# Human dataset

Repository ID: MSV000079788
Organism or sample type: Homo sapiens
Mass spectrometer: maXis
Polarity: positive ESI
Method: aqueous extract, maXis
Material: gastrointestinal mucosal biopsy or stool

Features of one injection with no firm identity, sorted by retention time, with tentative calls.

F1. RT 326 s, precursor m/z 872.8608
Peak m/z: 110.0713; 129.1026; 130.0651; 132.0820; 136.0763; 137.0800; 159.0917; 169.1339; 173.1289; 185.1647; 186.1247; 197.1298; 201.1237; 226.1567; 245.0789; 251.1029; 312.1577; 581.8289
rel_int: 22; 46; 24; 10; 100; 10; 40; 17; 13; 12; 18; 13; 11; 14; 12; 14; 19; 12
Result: Low-mass fragments fit 169.1339 C9H17N2O+, 136.0763 C8H10NO+, 130.0651 C9H8N+.

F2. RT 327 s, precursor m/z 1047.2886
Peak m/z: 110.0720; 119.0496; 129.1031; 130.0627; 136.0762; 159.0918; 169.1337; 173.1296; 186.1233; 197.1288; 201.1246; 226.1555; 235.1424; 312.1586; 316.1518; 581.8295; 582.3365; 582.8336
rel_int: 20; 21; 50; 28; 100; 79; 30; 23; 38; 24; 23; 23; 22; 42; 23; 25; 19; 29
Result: Low-mass fragments fit 136.0762 C8H10NO+.

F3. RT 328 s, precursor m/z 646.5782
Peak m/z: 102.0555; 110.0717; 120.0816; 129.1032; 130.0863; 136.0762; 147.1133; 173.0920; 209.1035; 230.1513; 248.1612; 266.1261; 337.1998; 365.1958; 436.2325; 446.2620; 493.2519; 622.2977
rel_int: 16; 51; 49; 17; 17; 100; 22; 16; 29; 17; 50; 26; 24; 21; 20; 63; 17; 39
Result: Low-mass fragments fit 136.0762 C8H10NO+, 102.0555 C4H8NO2+.

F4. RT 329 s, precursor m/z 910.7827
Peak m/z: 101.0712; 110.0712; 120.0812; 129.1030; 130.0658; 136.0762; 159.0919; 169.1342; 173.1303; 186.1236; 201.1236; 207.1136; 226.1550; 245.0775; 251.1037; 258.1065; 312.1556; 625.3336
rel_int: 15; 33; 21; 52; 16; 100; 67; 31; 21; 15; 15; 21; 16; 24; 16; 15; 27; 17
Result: Ion formula probably C58H104NO6+. A better scan would help confirm this. Much of the strong signal is not assigned to this ion.

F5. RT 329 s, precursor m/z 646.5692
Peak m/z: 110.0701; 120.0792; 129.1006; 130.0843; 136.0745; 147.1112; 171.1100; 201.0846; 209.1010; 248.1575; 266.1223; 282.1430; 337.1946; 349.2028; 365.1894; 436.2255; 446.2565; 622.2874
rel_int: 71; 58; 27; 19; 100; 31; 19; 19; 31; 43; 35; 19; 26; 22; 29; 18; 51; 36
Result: Low-mass fragments fit 147.1112 C6H15N2O2+.

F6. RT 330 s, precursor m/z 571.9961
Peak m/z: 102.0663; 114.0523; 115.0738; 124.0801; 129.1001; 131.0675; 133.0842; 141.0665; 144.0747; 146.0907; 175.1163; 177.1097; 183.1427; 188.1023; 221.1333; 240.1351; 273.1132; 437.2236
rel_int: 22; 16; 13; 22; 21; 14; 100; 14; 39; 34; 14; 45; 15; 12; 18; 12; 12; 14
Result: Low-mass fragments fit 146.0907 C5H12N3O2+.

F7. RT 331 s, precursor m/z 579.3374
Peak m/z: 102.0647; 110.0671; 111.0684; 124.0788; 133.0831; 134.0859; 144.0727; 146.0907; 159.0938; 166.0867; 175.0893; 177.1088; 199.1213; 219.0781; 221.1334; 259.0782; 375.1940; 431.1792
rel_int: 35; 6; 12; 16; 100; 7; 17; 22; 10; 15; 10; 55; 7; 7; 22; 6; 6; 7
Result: Low-mass fragments fit 146.0907 C5H12N3O2+, 102.0647 C3H8N3O+.

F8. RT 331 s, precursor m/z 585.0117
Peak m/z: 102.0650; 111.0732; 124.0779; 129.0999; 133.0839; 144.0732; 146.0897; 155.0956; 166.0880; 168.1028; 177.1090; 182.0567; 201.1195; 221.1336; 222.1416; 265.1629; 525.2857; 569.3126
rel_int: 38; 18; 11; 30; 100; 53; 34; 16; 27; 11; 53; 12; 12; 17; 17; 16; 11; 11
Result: Low-mass fragments fit 102.0650 C3H8N3O+.

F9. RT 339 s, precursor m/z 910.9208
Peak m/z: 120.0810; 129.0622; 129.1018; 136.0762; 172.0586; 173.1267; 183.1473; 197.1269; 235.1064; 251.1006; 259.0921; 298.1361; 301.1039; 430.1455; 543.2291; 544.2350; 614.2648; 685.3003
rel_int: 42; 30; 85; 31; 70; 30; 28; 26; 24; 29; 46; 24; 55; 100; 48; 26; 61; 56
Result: Low-mass fragments fit 136.0762 C8H10NO+.

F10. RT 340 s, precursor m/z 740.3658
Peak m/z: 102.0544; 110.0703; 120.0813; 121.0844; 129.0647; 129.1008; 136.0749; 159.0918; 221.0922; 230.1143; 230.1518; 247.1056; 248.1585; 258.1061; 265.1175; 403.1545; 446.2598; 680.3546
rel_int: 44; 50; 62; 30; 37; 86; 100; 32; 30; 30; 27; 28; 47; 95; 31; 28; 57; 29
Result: Low-mass fragments fit 102.0544 C4H8NO2+.

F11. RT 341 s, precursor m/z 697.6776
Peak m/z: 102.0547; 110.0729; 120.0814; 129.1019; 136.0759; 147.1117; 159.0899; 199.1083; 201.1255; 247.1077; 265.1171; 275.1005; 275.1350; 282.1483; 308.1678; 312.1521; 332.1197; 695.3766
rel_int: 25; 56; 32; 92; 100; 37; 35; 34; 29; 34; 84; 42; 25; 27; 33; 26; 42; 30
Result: Ranked ion formulas (unconfirmed): C43H89N2O4+ (score 0.15, explains 79%). Low-mass fragments fit 147.1117 C6H15N2O2+, 102.0547 C4H8NO2+.

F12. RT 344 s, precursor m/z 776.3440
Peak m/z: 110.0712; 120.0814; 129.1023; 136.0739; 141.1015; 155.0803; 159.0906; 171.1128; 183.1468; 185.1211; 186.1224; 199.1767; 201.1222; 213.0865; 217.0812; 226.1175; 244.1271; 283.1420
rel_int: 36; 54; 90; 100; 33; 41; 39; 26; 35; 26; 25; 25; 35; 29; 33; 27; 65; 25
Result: Not annotated.

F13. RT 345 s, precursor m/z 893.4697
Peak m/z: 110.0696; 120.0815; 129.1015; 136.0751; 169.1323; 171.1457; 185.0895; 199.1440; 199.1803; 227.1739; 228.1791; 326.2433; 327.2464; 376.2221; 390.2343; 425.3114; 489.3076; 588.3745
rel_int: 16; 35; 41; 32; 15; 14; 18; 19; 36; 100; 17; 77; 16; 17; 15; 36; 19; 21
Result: Unassigned.

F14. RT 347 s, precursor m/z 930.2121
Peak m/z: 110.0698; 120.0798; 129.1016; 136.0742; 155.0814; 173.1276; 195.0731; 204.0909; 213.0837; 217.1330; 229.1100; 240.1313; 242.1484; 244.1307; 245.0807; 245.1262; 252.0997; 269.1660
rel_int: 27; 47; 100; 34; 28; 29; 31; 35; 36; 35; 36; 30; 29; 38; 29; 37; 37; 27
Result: Unknown.

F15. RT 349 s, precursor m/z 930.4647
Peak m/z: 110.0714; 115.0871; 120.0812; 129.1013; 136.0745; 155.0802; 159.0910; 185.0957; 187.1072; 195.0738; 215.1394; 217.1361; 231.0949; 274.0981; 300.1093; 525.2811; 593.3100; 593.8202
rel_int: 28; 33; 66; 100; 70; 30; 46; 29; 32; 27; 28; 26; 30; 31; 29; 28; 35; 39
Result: Low-mass fragments fit 115.0871 C5H11N2O+.
